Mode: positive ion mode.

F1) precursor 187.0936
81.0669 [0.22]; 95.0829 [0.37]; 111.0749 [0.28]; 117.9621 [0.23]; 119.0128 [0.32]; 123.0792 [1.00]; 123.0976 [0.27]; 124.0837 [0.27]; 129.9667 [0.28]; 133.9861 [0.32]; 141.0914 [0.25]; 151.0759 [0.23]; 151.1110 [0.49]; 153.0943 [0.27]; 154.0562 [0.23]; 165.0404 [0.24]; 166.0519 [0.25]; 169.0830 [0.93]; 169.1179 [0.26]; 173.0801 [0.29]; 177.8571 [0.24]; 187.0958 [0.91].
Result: Best ion formula, uncertain: C9H15O4+. A better scan would help confirm this. Some main peaks are unassigned, so the spectrum may be mixed. It comes off at 152 s.

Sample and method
Sample origin: Homo sapiens
Acquired on: maXis
Material: hand skin swab
Time: 4 months after first collection (Time2)
Extract: ethanol-water (1:1)
Method: maXis Impact, ESI positive
Study: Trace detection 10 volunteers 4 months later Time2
